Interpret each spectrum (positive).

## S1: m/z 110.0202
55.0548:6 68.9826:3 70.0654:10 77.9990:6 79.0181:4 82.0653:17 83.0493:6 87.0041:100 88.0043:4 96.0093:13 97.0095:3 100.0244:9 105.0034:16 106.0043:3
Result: Reads as magnesium adduct ion (MgC2H4N3O+). Estimated probability 0.91. Eluted at 0.1 min.

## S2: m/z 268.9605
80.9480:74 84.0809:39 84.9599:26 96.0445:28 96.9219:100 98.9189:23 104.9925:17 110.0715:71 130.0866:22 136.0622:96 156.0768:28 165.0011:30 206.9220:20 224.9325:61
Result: No confident formula. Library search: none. Eluted at 0.2 min.

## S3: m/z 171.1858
72.0811:10[C4H10N+] 86.0965:6[C5H12N+] 89.9398:3 100.1121:100[C6H14N+] 101.1156:7 107.9505:4 113.1075:3 125.9612:4 128.1436:6[C8H18N+] 130.9668:10 142.1468:15 148.9772:16 149.9407:3 171.1858:8[C10H23N2+ (precursor)]
Result: C10H23N2+; most likely C10H22N2 as [M+H]+. No structure assigned. Estimated probability 0.88. Eluted at 0.1 min.
Ranked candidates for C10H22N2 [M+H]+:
  N,N,N',N'-tetraethylethene-1,2-diamine, CCN(C=CN(CC)CC)CC (0.17)
  other (0.83)

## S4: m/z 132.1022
58.0656:11[C3H8N+] 59.0734:10 61.0111:4 68.0498:11[C4H6N+] 70.0655:4[C4H8N+] 72.0447:3[C3H6NO+] 74.0239:8[C2H4NO2+] 86.0602:51[C4H8NO+] 86.0965:20[C5H12N+] 87.0264:7 88.0394:5[C3H6NO2+] 114.0916:3[C6H12NO+] 116.0708:3[C5H10NO2+] 132.1022:100[C6H14NO2+ (precursor)]
Result: C6H14NO2+; most likely C6H13NO2 as [M+H]+. No structure assigned. Estimated probability 0.81. Eluted at 0.3 min.

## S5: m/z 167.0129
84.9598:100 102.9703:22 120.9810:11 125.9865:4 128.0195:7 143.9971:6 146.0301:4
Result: Likely inorganic or metal-containing ion. Estimated probability 0.80. Eluted at 0.2 min.

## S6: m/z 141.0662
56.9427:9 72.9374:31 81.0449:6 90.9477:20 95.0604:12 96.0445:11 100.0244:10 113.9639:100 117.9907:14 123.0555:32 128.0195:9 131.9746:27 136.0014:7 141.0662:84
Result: C6H9N2O2+; most likely C6H8N2O2 as [M+H]+. No structure assigned. Some main peaks are unassigned, so the spectrum may be mixed. Eluted at 0.3 min.

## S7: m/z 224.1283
84.0809:31[C5H10N+] 96.0444:30[C5H6NO+] 101.0599:6[C5H9O2+] 104.9924:14 124.0397:14[C6H6NO2+] 130.0866:20[C6H12NO2+] 164.0707:17[C9H10NO2+] 178.0866:12[C10H12NO2+] 180.1024:8[C10H14NO2+] 206.0817:6 206.1025:7 209.0686:26 218.9837:11 224.1283:100[C12H18NO3+ (precursor)]
Result: Best ion formula, uncertain: C12H18NO3+. Estimated probability 0.84. Eluted at 0.3 min.

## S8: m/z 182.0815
87.0442:28[C4H7O2+] 96.0444:38[C5H6NO+] 113.9639:41 119.0494:13[C8H7O+] 123.0443:23[C7H7O2+] 131.9746:12 136.0761:73[C8H10NO+] 137.0462:69 137.0793:7 141.9588:9 147.0443:13[C9H7O2+] 159.9692:8 165.0548:30[C9H9O3+] 182.0816:100[C9H12NO3+ (precursor)]
Result: Tentatively Tyrosine, NC(Cc1ccc(O)cc1)C(=O)O (C9H11NO3, [M+H]+). Estimated probability 0.67. Eluted at 0.3 min.
Ranked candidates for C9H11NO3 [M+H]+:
  Tyrosine, NC(Cc1ccc(O)cc1)C(=O)O (0.67)
  other (0.33)

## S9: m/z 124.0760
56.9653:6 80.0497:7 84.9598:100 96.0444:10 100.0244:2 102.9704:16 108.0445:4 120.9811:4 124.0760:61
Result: Ion formula C7H10NO+; adduct and structure open. A better scan would help confirm this. Eluted at 0.3 min.

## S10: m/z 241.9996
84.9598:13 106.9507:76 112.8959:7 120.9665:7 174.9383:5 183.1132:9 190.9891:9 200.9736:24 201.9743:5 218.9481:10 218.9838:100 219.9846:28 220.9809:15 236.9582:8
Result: Likely inorganic or metal-containing ion. A better scan would help confirm this. Estimated probability 0.78. Eluted at 0.2 min.

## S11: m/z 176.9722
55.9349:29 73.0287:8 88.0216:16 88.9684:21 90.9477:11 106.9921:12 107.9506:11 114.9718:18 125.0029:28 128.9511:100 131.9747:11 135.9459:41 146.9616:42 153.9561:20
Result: Likely inorganic or metal-containing ion. Estimated probability 0.80. Eluted at 0.1 min.

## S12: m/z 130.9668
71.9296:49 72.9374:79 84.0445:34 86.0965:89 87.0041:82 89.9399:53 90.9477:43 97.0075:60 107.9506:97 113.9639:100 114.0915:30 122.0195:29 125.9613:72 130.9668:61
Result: Reads as iron adduct ion (FeC2H5NO2+). Estimated probability 0.97. Eluted at 0.1 min.

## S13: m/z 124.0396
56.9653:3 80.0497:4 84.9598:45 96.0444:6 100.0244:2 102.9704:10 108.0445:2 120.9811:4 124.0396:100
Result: Best ion formula, uncertain: C6H6NO2+. A better scan would help confirm this. Eluted at 0.3 min.

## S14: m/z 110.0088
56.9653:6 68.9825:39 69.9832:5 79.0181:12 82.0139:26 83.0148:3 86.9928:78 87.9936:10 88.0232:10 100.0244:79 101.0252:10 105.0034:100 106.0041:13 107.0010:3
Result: Reads as magnesium adduct ion (MgC3H4NO2+). Estimated probability 0.96. Eluted at 0.2 min.

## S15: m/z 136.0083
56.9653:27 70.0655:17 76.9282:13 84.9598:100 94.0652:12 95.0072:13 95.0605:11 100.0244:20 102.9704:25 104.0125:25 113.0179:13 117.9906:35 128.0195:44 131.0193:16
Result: No confident formula. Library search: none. Eluted at 0.2 min.

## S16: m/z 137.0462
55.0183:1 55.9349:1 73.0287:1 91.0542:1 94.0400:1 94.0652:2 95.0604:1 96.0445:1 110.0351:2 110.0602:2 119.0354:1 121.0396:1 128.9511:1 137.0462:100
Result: Ion formula C5H5N4O+; adduct and structure open. Eluted at 0.3 min.

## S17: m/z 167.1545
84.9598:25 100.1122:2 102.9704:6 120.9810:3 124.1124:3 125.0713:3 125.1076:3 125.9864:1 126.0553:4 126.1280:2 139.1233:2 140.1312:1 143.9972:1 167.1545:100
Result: Best ion formula, uncertain: C10H19N2+. The call may need more than this one scan. Eluted at 0.1 min.

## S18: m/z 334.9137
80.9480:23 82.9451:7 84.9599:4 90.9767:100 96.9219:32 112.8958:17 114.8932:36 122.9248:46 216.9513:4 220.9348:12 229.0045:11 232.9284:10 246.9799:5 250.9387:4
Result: Likely inorganic or metal-containing ion. Estimated probability 0.80. Eluted at 0.2 min.

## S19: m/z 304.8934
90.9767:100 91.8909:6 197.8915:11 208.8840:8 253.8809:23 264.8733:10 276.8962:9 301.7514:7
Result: Likely inorganic or metal-containing ion. Estimated probability 0.80. Eluted at 0.2 min.

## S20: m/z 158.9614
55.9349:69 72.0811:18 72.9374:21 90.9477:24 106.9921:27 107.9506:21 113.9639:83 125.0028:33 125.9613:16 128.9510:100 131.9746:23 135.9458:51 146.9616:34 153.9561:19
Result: Likely inorganic or metal-containing ion. Estimated probability 0.80. Eluted at 0.1 min.

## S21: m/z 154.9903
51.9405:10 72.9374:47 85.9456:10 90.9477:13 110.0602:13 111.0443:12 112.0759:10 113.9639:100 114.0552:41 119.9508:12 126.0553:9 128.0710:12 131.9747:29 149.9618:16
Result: Reads as iron adduct ion (FeC4H7N2O+). Estimated probability 0.97. Eluted at 0.1 min.

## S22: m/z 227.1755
55.0547:8[C4H7+] 80.9481:7 90.9767:67 100.1122:100[C6H14N+] 101.1158:6 113.9640:9 128.9508:12 163.9405:36 167.0707:7 186.9570:8 203.9385:8 204.1558:7 209.1651:40[C12H21N2O+] 227.1753:65[C12H23N2O2+ (precursor)]
Result: Best ion formula, uncertain: C12H23N2O2+. Estimated probability 0.81. Eluted at 0.1 min.
Ranked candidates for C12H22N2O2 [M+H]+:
  1,8-diazacyclotetradecane-2,7-dione, O=C1CCCCC(=O)NCCCCCCN1 (0.24)
  other (0.76)

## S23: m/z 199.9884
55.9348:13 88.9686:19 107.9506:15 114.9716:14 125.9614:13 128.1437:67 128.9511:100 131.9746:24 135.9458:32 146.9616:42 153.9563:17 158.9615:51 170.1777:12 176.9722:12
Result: Likely inorganic or metal-containing ion. Estimated probability 0.80. Eluted at 0.1 min.

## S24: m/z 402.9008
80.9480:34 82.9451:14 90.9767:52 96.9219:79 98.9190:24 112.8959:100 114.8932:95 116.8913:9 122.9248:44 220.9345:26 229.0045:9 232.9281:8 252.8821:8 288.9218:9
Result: Likely inorganic or metal-containing ion. Estimated probability 0.65. Eluted at 0.2 min.

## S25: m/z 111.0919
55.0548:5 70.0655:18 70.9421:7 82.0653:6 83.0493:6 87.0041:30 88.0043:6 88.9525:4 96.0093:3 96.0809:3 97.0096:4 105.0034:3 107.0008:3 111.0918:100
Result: Best ion formula, uncertain: C6H11N2+. The call may need more than this one scan. Eluted at 0.1 min.

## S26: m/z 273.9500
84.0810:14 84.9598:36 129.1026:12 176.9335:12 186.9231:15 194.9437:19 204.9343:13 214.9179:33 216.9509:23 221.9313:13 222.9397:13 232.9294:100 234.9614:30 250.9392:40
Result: Likely inorganic or metal-containing ion. Estimated probability 0.80. Eluted at 0.2 min.

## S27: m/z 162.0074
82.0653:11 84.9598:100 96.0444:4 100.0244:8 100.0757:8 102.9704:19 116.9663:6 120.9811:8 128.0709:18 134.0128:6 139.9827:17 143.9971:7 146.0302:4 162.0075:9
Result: Likely inorganic or metal-containing ion. Estimated probability 0.80. Eluted at 0.2 min.

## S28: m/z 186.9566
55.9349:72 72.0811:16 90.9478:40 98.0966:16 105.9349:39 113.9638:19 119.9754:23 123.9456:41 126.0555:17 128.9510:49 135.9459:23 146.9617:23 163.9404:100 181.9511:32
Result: Likely inorganic or metal-containing ion. Estimated probability 0.80. Eluted at 0.1 min.

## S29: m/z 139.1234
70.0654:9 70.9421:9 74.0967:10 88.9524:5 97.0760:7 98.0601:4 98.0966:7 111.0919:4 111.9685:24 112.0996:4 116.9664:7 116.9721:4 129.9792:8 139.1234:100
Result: Best ion formula, uncertain: C8H15N2+. The call may need more than this one scan. Eluted at 0.1 min.

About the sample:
Organism: Homo sapiens
MS platform: Q Exactive
Preparation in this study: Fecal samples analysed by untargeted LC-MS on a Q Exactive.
Clinical group: inflammatory bowel disease
Material: feces
Project: IBD Stool Samples Metabolomics
Accession: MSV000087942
